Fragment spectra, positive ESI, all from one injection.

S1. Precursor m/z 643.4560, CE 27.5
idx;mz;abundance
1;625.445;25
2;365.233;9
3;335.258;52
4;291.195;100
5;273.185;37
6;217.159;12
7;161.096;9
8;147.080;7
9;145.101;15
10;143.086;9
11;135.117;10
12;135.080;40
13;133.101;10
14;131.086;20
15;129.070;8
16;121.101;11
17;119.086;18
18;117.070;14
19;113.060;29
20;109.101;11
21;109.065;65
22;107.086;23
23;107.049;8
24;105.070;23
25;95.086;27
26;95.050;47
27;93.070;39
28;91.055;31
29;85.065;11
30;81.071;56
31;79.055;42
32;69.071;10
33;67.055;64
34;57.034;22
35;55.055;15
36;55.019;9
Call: Ion formula probably C39H63O7+.
Peak assignments: 625.445: C39H61O6+ loss of H2O; 365.233: C21H33O5+; 335.258: C21H35O3+; 291.195: C18H27O3+; 273.185: C18H25O2+; 217.159: C15H21O+; 161.096: C11H13O+; 147.080: C10H11O+; 145.101: C11H13+; 143.086: C11H11+; 135.117: C10H15+; 135.080: C9H11O+; 133.101: C10H13+; 131.086: C10H11+; 129.070: C10H9+; 121.101: C9H13+; 119.086: C9H11+; 117.070: C9H9+; 113.060: C6H9O2+; 109.101: C8H13+; 109.065: C7H9O+; 107.086: C8H11+; 107.049: C7H7O+; 105.070: C8H9+; 95.086: C7H11+; 95.050: C6H7O+; 93.070: C7H9+; 91.055: C7H7+; 85.065: C5H9O+; 81.071: C6H9+; 79.055: C6H7+; 69.071: C5H9+; 67.055: C5H7+; 57.034: C3H5O+; 55.055: C4H7+; 55.019: C3H3O+

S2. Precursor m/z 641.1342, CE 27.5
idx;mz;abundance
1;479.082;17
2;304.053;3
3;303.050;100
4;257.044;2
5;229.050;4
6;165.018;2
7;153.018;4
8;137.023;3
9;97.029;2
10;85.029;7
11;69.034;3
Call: [M+H]+ of C27H28O18; a weak lead is Nelumboside, O=C(O)C1OC(Oc2c(-c3ccc(O)c(O)c3)oc3cc(O)cc(O)c3c2=O)C(O)C(O)C1OC1OC(CO)C(O)C(O)C1O or something close to it.
Peak assignments: 479.082: C21H19O13+; 303.050: C15H11O7+; 229.050: C13H9O4+; 85.029: C4H5O2+

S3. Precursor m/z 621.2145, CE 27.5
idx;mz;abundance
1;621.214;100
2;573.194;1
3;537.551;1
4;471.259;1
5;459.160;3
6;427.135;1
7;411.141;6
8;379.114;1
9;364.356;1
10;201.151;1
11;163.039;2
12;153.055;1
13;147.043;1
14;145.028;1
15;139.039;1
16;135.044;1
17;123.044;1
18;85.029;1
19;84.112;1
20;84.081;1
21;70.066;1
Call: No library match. No confident formula. By mass alone: 153.055 C8H9O3+, 139.039 C7H7O3+, 123.044 C7H7O2+, 85.029 C4H5O2+, 70.066 C4H8N+.

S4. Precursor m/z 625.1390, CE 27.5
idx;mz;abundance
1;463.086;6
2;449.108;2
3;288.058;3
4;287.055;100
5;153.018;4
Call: [M+H]+ of C27H28O17; a weak lead is Luteolin 7-glucuronide-3'-glucoside, O=C(O)C1OC(Oc2cc(O)c3c(=O)cc(-c4ccc(O)c(OC5OC(CO)C(O)C(O)C5O)c4)oc3c2)C(O)C(O)C1O or something close to it.
Possible structures for C27H28O17 [M+H]+ (probability): Luteolin 7-glucuronide-3'-glucoside, O=C(O)C1OC(Oc2cc(O)c3c(=O)cc(-c4ccc(O)c(OC5OC(CO)C(O)C(O)C5O)c4)oc3c2)C(O)C(O)C1O, p=9%; Luteolin 4'-glucoside 7-galacturonide, O=C(O)C1OC(Oc2cc(O)c3c(=O)cc(-c4ccc(OC5OC(CO)C(O)C(O)C5O)c(O)c4)oc3c2)C(O)C(O)C1O, p=7%; none of these, p=84%
Peak assignments: 463.086: C21H19O12+; 287.055: C15H11O6+; 153.018: C7H5O4+

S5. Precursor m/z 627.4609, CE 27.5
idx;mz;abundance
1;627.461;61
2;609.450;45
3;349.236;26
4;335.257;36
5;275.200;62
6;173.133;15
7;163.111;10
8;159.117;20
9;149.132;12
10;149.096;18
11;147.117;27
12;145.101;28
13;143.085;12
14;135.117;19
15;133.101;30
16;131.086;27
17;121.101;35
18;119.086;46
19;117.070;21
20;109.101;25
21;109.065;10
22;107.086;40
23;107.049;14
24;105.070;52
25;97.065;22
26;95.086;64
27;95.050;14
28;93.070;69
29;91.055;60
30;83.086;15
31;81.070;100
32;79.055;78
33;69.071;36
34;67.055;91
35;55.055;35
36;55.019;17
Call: Ion formula probably C39H63O6+.
Peak assignments: 627.461: precursor; 609.450: C39H61O5+ loss of H2O; 335.257: C21H35O3+; 275.200: C18H27O2+; 173.133: C13H17+; 163.111: C11H15O+; 159.117: C12H15+; 149.132: C11H17+; 149.096: C10H13O+; 147.117: C11H15+; 145.101: C11H13+; 143.085: C11H11+; 135.117: C10H15+; 133.101: C10H13+; 131.086: C10H11+; 121.101: C9H13+; 119.086: C9H11+; 117.070: C9H9+; 109.101: C8H13+; 109.065: C7H9O+; 107.086: C8H11+; 107.049: C7H7O+; 105.070: C8H9+; 97.065: C6H9O+; 95.086: C7H11+; 95.050: C6H7O+; 93.070: C7H9+; 91.055: C7H7+; 83.086: C6H11+; 81.070: C6H9+; 79.055: C6H7+; 69.071: C5H9+; 67.055: C5H7+; 55.055: C4H7+; 55.019: C3H3O+

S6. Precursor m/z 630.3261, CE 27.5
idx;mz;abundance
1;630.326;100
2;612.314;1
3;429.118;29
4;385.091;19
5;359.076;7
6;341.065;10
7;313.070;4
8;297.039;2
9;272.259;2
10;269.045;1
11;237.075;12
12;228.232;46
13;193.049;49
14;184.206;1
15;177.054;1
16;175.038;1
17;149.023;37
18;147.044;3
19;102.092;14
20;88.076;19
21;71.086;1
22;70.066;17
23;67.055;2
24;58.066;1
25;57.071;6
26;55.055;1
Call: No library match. Formula candidates: C34H48NO10+ 0.78. If C34H48NO10+: peaks explained: 429.118 C22H21O9+, 385.091 C20H17O8+, 359.076 C18H15O8+, 341.065 C18H13O7+, 313.070 C17H13O6+, 237.075 C12H13O5+, 228.232 C14H30NO+, 193.049 C10H9O4+, 149.023 C8H5O3+, 147.044 C9H7O2+, 102.092 C5H12NO+, 88.076 C4H10NO+, 70.066 C4H8N+, 57.071 C4H9+.

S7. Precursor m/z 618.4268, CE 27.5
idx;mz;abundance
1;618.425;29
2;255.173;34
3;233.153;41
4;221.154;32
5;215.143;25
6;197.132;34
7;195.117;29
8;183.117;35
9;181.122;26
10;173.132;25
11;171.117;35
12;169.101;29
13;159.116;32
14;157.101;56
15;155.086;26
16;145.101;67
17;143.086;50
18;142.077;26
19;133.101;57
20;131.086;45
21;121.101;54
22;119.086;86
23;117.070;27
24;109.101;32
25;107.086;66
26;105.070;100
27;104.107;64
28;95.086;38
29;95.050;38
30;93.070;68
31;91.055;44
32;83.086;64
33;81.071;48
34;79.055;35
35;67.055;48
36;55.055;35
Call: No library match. No confident formula. By mass alone: 173.132 C13H17+, 171.117 C13H15+, 169.101 C13H13+, 159.116 C12H15+, 157.101 C12H13+, 155.086 C12H11+, 145.101 C11H13+, 143.086 C11H11+, 133.101 C10H13+, 131.086 C10H11+, 121.101 C9H13+, 119.086 C9H11+, 117.070 C9H9+, 109.101 C8H13+, 107.086 C8H11+, 105.070 C8H9+, 104.107 C5H14NO+, 95.086 C7H11+, 95.050 C6H7O+, 93.070 C7H9+, 91.055 C7H7+.

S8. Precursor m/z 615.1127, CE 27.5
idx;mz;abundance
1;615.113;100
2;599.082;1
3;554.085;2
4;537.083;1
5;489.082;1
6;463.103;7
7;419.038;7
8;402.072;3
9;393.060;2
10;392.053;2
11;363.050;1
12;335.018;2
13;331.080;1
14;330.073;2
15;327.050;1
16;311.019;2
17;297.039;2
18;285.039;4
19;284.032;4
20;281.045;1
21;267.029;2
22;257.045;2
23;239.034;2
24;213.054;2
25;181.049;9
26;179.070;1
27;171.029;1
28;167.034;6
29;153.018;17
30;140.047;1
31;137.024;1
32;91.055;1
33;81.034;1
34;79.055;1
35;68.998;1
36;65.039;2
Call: Ion formula probably C32H23O13+.
Possible structures (probability): COc1cc(C2Oc3cc(-c4oc5cc(OC(=O)c6cc(O)c(O)c(O)c6)cc(O)c5c(=O)c4O)ccc3OC2CO)ccc1O as [M+H-H2O]+, p=7%; COc1cc(O)c2c(=O)c(O)c(-c3ccc(Oc4ccc(-c5oc6cc(O)cc(O)c6c(=O)c5O)cc4OC)c(O)c3)oc2c1 as [M+H]+, p=4%; COc1cc(C2Oc3cc(-c4oc5cc(O)cc(O)c5c(=O)c4O)ccc3OC2CO)ccc1OC(=O)c1cc(O)c(O)c(O)c1 as [M+H-H2O]+, p=4%; none of these, p=85%
Peak assignments: 615.113: precursor; 599.082: C31H19O13+ loss of CH4; 554.085: C30H18O11+•; 537.083: C30H17O10+ loss of C2H6O3; 489.082: C26H17O10+; 463.103: C25H19O9+; 402.072: C23H14O7+•; 393.060: C21H13O8+; 392.053: C21H12O8+•; 363.050: C20H11O7+; 327.050: C17H11O7+; 297.039: C16H9O6+; 285.039: C15H9O6+; 284.032: C15H8O6+•; 281.045: C16H9O5+; 257.045: C14H9O5+; 213.054: C13H9O3+; 181.049: C9H9O4+; 179.070: C10H11O3+; 171.029: C7H7O5+; 167.034: C8H7O4+; 153.018: C7H5O4+; 137.024: C7H5O3+; 91.055: C7H7+; 81.034: C5H5O+; 79.055: C6H7+; 68.998: C3HO2+; 65.039: C5H5+

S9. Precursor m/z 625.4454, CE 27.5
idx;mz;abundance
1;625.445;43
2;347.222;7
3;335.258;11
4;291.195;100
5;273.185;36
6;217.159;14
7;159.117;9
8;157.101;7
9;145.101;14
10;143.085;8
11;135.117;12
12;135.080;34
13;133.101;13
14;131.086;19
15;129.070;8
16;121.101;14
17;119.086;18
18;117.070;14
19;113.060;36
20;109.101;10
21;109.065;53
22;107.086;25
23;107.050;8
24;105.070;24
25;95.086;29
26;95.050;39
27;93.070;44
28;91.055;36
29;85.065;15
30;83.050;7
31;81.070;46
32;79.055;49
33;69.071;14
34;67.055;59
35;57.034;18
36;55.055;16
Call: Ion formula probably C39H61O6+.
Peak assignments: 625.445: precursor; 347.222: C21H31O4+; 335.258: C21H35O3+; 291.195: C18H27O3+; 273.185: C18H25O2+; 217.159: C15H21O+; 159.117: C12H15+; 157.101: C12H13+; 145.101: C11H13+; 143.085: C11H11+; 135.117: C10H15+; 135.080: C9H11O+; 133.101: C10H13+; 131.086: C10H11+; 129.070: C10H9+; 121.101: C9H13+; 119.086: C9H11+; 117.070: C9H9+; 113.060: C6H9O2+; 109.101: C8H13+; 109.065: C7H9O+; 107.086: C8H11+; 107.050: C7H7O+; 105.070: C8H9+; 95.086: C7H11+; 95.050: C6H7O+; 93.070: C7H9+; 91.055: C7H7+; 85.065: C5H9O+; 83.050: C5H7O+; 81.070: C6H9+; 79.055: C6H7+; 69.071: C5H9+; 67.055: C5H7+; 57.034: C3H5O+; 55.055: C4H7+

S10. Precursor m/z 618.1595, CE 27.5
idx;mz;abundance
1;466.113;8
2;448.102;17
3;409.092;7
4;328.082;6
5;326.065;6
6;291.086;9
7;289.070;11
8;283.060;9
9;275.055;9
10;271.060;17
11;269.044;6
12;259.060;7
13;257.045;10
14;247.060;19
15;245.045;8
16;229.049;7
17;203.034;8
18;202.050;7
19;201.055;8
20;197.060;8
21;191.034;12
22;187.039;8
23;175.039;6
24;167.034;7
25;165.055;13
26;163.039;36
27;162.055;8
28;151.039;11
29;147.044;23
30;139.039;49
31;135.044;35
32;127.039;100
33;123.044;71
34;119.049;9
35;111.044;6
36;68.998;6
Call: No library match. Formula candidates: C32H28NO12+ 0.47. By mass alone: 139.039 C7H7O3+, 127.039 C6H7O3+, 123.044 C7H7O2+, 111.044 C6H7O2+.

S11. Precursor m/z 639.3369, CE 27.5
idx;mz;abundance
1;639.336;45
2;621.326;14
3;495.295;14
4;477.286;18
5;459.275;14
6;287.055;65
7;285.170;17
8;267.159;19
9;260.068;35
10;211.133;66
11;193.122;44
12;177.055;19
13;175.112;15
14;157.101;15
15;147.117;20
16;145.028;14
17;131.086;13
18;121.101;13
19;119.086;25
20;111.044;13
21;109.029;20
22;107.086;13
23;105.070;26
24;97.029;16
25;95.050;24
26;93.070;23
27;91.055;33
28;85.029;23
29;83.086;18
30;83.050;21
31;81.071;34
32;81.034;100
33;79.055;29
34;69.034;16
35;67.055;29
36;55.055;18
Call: Ion formula probably C33H51O12+.
Peak assignments: 639.336: precursor; 621.326: C33H49O11+ loss of H2O; 495.295: C27H43O8+; 477.286: C27H41O7+; 459.275: C27H39O6+; 287.055: C15H11O6+; 285.170: C15H25O5+; 267.159: C15H23O4+; 260.068: C14H12O5+•; 211.133: C12H19O3+; 193.122: C12H17O2+; 177.055: C10H9O3+; 175.112: C12H15O+; 157.101: C12H13+; 147.117: C11H15+; 145.028: C9H5O2+; 131.086: C10H11+; 121.101: C9H13+; 119.086: C9H11+; 111.044: C6H7O2+; 109.029: C6H5O2+; 107.086: C8H11+; 105.070: C8H9+; 97.029: C5H5O2+; 95.050: C6H7O+; 93.070: C7H9+; 91.055: C7H7+; 85.029: C4H5O2+; 83.086: C6H11+; 83.050: C5H7O+; 81.071: C6H9+; 81.034: C5H5O+; 79.055: C6H7+; 69.034: C4H5O+; 67.055: C5H7+; 55.055: C4H7+

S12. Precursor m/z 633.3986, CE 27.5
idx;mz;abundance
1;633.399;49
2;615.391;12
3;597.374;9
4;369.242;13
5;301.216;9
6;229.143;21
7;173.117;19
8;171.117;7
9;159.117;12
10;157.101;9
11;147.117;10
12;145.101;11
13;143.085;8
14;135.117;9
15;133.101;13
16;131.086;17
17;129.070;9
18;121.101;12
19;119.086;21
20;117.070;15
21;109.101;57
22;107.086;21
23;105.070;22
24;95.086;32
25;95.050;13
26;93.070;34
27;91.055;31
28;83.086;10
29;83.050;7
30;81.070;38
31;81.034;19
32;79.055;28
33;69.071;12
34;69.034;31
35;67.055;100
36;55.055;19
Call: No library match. No confident formula. By mass alone: 173.117 C9H17O3+, 171.117 C13H15+, 159.117 C12H15+, 157.101 C12H13+, 147.117 C11H15+, 145.101 C11H13+, 143.085 C11H11+, 135.117 C10H15+, 133.101 C10H13+, 131.086 C10H11+, 129.070 C10H9+, 121.101 C9H13+, 119.086 C9H11+, 117.070 C9H9+, 109.101 C8H13+, 107.086 C8H11+, 105.070 C8H9+, 95.086 C7H11+, 95.050 C6H7O+, 93.070 C7H9+, 91.055 C7H7+, 83.050 C5H7O+, 81.070 C6H9+, 81.034 C5H5O+.

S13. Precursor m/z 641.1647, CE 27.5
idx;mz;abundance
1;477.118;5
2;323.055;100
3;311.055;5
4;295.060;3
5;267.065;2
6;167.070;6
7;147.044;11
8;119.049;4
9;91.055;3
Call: C35H29O12+; most likely C35H28O12 as [M+H]+. No structure assigned.
Peak assignments: 477.118: C26H21O9+; 323.055: C18H11O6+; 311.055: C17H11O6+; 167.070: C9H11O3+; 147.044: C9H7O2+; 119.049: C8H7O+

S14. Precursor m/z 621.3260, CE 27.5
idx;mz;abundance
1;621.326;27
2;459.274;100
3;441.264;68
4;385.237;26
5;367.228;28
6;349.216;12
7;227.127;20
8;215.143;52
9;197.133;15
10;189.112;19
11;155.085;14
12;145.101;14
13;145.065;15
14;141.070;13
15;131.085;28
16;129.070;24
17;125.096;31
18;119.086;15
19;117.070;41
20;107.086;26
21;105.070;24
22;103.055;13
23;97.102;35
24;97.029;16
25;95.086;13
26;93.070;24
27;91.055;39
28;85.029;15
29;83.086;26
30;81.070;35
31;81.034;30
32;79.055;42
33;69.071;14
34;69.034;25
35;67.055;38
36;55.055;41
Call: Ion formula probably C33H49O11+.
Peak assignments: 621.326: precursor; 459.274: C27H39O6+; 441.264: C27H37O5+; 385.237: C24H33O4+; 367.228: C24H31O3+; 349.216: C24H29O2+; 227.127: C12H19O4+; 215.143: C15H19O+; 197.133: C15H17+; 189.112: C9H17O4+; 155.085: C12H11+; 145.101: C11H13+; 145.065: C10H9O+; 141.070: C11H9+; 131.085: C10H11+; 129.070: C10H9+; 125.096: C8H13O+; 119.086: C9H11+; 117.070: C9H9+; 107.086: C8H11+; 105.070: C8H9+; 103.055: C8H7+; 97.102: C7H13+; 97.029: C5H5O2+; 95.086: C7H11+; 93.070: C7H9+; 91.055: C7H7+; 85.029: C4H5O2+; 83.086: C6H11+; 81.070: C6H9+; 81.034: C5H5O+; 79.055: C6H7+; 69.071: C5H9+; 69.034: C4H5O+; 67.055: C5H7+; 55.055: C4H7+

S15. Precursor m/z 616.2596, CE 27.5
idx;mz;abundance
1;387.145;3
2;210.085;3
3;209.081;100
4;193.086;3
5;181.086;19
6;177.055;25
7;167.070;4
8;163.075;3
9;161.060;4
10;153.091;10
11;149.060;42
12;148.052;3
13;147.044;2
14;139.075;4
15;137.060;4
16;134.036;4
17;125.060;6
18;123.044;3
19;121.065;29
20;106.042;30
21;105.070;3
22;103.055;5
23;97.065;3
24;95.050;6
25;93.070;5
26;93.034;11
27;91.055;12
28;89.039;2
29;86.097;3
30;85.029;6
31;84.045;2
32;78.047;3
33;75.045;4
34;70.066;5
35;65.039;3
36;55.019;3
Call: [M+NH4]+ of C28H38O14; a weak lead is COc1cc(C=CCO)cc(OC)c1OC(CO)C(O)c1cc(OC)c(OC2OC(CO)C(O)C(O)C2O)c(OC)c1 or something close to it.
Peak assignments: 209.081: C11H13O4+; 181.086: C10H13O3+; 177.055: C10H9O3+; 153.091: C9H13O2+; 149.060: C9H9O2+; 137.060: C8H9O2+; 125.060: C7H9O2+; 121.065: C8H9O+; 106.042: C7H6O+•; 103.055: C8H7+; 95.050: C6H7O+; 93.070: C7H9+; 93.034: C6H5O+; 91.055: C7H7+; 85.029: C4H5O2+

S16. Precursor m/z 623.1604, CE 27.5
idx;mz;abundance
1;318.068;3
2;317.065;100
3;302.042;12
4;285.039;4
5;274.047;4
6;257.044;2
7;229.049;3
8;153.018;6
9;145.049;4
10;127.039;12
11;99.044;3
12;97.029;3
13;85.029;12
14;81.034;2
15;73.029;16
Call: [M+H]+ of C28H30O16; a weak lead is COc1cc(-c2oc3cc(O)cc(O)c3c(=O)c2OC2OC(COC(=O)CC(C)(O)CC(=O)O)C(O)C(O)C2O)ccc1O or something close to it.
Possible structures for C28H30O16 [M+H]+ (probability): COc1cc(-c2oc3cc(O)cc(O)c3c(=O)c2OC2OC(COC(=O)CC(C)(O)CC(=O)O)C(O)C(O)C2O)ccc1O, p=19%; none of these, p=81%
Peak assignments: 317.065: C16H13O7+; 302.042: C15H10O7+•; 153.018: C7H5O4+; 145.049: C6H9O4+; 127.039: C6H7O3+; 85.029: C4H5O2+; 73.029: C3H5O2+

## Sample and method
Source given for the study: Cyperus rotundus
Acquired on: Q Exactive
Data set: Reference metabolome of Cyperus rotundus, several tissues, redundant spectra removed
